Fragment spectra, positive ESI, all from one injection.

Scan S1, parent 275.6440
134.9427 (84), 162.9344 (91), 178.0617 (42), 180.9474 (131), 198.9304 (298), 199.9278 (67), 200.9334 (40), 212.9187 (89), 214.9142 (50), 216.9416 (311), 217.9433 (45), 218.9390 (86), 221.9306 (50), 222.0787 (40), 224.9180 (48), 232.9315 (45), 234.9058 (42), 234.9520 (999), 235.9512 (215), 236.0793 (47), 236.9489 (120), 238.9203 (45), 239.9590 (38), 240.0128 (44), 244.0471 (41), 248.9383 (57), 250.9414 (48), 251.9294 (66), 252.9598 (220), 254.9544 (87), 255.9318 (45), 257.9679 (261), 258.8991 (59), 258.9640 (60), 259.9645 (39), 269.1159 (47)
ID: Reads as inorganic or metal-containing ion. Estimated probability 0.80. Retention 5.7 min.

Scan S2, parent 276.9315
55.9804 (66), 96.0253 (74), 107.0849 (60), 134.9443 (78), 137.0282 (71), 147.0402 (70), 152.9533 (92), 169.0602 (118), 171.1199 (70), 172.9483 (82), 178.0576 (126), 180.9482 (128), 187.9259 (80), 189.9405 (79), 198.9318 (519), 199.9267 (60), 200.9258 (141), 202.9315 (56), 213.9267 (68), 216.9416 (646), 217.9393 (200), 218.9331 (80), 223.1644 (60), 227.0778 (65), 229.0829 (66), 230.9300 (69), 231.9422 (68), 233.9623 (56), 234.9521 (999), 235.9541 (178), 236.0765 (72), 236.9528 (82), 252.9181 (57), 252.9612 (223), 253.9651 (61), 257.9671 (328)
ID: Reads as inorganic or metal-containing ion. Estimated probability 0.80. Retention 5.9 min.

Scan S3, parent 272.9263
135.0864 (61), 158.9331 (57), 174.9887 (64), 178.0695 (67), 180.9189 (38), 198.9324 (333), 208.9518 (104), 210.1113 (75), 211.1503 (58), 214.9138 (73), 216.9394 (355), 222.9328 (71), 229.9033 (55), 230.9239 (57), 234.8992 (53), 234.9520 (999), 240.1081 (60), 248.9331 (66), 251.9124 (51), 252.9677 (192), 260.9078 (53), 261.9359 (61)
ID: Reads as inorganic or metal-containing ion. Estimated probability 0.80. Retention 6.4 min.

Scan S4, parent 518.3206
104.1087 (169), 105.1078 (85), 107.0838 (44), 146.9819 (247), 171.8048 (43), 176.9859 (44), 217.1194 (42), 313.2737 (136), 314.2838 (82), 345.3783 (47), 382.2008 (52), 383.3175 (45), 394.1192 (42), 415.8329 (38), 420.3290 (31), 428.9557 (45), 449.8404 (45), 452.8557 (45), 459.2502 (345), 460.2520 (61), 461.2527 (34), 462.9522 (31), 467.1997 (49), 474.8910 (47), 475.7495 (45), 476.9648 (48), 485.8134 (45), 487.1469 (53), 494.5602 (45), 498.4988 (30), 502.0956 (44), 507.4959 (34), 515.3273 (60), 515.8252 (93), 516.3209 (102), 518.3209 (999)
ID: Tentatively the lipid LPC 16:0 (C24H50NO7P, [M+Na]+). Estimated probability 0.64. Retention 6.6 min.
Annotated peaks: 104.1087: C5H14NO+; 146.9819: C2H5NaO4P+; 313.2737: C19H37O3+; 459.2502: C21H41NaO7P+ loss of C3H9N; 518.3209: precursor

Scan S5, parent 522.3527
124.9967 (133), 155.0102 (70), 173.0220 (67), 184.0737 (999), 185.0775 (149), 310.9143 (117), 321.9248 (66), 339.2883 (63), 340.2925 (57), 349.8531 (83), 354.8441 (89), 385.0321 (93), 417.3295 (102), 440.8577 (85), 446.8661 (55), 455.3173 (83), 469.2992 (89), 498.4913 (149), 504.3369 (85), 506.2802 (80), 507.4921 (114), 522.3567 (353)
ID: Best ion formula, uncertain: C26H53NO7P+. Estimated probability 0.90. Retention 6.8 min.
Annotated peaks: 155.0102: C3H8O5P+; 184.0737: C5H15NO4P+; 339.2883: C21H39O3+; 522.3567: precursor

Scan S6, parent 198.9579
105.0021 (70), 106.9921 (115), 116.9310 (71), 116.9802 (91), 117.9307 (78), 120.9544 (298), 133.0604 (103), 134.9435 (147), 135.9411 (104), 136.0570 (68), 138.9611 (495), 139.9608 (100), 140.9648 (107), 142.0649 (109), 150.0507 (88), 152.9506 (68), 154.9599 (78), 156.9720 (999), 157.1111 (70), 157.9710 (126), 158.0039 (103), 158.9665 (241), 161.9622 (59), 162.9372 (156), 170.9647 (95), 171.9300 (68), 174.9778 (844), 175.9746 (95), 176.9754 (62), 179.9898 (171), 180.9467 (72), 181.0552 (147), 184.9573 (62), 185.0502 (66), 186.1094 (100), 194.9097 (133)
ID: Reads as inorganic or metal-containing ion. Estimated probability 0.80. Retention 7.2 min.

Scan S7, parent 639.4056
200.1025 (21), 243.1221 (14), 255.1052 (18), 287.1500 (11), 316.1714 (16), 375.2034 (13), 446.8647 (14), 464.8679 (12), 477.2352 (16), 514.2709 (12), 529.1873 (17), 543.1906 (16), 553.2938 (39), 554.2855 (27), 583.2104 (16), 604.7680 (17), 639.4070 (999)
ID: [M+Na]+ of C33H60O10; a weak lead is Nonoxynol-9, CCCCCCCCCc1ccc(OCCOCCOCCOCCOCCOCCOCCOCCOCCO)cc1 or something close to it. Retention 7.7 min.

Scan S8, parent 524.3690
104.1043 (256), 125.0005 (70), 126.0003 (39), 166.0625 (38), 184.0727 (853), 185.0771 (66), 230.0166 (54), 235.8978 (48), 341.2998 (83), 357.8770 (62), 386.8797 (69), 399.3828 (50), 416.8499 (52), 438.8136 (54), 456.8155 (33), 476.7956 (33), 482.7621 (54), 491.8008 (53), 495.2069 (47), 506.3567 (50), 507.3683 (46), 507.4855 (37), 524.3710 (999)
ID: Ion formula C26H55NO7P+; adduct and structure open. A better scan would help confirm this. Estimated probability 0.97. Retention 7.8 min.
Annotated peaks: 125.0005: C2H6O4P+; 166.0625: C5H13NO3P+; 184.0727: C5H15NO4P+; 399.3828: C25H51O3+; 506.3567: C26H53NO6P+ loss of H2O; 524.3710: precursor

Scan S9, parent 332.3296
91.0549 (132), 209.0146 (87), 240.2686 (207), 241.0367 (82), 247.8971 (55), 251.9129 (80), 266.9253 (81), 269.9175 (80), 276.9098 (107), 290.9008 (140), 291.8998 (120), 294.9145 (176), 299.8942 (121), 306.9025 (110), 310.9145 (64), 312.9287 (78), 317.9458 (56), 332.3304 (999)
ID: Likely Benzyl-dimethyl-tetradecylammonium, CCCCCCCCCCCCCC[N+](C)(C)Cc1ccccc1 or a close isomer (C23H42N, [M]+). Retention 7.9 min.

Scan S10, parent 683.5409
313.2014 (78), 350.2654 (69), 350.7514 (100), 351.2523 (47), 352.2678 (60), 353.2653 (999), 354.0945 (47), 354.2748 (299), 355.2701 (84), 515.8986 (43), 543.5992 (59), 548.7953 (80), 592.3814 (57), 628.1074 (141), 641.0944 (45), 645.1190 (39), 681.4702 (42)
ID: Ion formula C38H76NaO8+; adduct and structure open. A better scan would help confirm this. Estimated probability 0.96. Retention 9.0 min.

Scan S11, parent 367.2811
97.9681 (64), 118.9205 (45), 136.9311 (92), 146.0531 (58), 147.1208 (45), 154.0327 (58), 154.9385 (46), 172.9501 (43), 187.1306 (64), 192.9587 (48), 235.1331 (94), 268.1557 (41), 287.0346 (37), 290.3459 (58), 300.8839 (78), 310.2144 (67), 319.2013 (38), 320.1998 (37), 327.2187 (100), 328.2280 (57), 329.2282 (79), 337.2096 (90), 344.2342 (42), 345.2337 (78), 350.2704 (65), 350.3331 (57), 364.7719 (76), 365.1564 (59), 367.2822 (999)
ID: Best ion formula, uncertain: C22H39O4+. Possibly formed in the source. Retention 9.7 min.

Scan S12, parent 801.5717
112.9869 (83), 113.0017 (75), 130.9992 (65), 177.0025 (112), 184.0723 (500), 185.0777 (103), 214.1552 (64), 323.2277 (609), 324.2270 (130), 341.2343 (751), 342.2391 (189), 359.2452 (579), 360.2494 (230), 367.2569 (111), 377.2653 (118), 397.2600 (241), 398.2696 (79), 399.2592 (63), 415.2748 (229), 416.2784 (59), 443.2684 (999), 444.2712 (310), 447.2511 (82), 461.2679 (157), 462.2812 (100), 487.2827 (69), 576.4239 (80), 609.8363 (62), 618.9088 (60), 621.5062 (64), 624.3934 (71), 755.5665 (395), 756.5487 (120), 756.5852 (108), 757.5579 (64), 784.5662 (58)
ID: Precursor loses CH3NO to 756.5487, CH2O2 to 755.5665. Retention 10.0 min.

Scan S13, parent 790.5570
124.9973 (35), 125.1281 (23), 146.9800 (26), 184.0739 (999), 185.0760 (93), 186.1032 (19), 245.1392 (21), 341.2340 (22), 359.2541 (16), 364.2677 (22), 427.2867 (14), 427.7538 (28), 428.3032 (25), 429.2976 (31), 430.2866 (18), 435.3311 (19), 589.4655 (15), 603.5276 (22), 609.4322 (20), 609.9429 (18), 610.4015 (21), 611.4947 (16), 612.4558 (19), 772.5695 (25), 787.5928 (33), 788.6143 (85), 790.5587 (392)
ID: Likely formula C42H80NO10P ([M+H]+, ion C42H81NO10P+). Class: Glycerophospholipids. Estimated probability 0.90. Retention 10.0 min.
Annotated peaks: 184.0739: C5H15NO4P+; 790.5587: precursor

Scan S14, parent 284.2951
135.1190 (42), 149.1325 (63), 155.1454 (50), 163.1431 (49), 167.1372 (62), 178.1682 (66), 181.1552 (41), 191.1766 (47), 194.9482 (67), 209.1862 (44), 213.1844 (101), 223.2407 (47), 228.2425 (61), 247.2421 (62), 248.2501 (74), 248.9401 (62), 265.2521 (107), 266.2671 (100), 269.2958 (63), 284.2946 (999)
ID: Best ion formula, uncertain: C18H38NO+. Retention 10.0 min.

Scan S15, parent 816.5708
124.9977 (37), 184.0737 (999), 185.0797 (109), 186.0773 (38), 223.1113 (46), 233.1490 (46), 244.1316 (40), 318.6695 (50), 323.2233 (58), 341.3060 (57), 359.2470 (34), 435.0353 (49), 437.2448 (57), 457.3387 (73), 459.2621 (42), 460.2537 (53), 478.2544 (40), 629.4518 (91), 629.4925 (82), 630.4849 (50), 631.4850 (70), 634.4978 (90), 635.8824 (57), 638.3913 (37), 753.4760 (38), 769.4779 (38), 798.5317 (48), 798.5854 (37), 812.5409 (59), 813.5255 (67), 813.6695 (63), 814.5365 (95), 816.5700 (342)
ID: Likely the lipid PC 36:3;O2 (C44H82NO10P, [M+H]+). Estimated probability 0.75. Retention 10.1 min.
Annotated peaks: 184.0737: C5H15NO4P+; 323.2233: C19H31O4+; 341.3060: C21H41O3+; 478.2544: C22H41NO8P+; 629.4518: C35H66O7P+; 629.4925: C36H70O6P+; 630.4849: C35H69NO6P+; 634.4978: C38H69NO4P+; 816.5700: precursor

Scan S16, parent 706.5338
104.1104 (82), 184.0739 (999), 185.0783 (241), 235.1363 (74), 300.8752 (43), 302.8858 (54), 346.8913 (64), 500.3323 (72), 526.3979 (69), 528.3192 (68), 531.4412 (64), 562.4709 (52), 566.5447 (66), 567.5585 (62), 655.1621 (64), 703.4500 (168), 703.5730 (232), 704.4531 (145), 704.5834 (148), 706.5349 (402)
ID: Likely the lipid PC 30:0 (C38H76NO8P, [M+H]+). Estimated probability 0.79. Retention 10.1 min.
Annotated peaks: 500.3323: C23H51NO8P+; 706.5349: precursor

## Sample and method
Instrument: maXis
Preparation in this study: Tooth scrapings extracted with 2:1:1 methanol-acetonitrile-water, sonicated, dried, redissolved in 80% methanol; UPLC Kinetex C18, maXis Q-TOF, positive ESI, m/z 50-2000, data-dependent MS/MS.
Clinical group: chronic periodontitis
Method: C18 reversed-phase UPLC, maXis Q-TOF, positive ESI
Time: day 14 (visit 2)
Title: Periodontitis
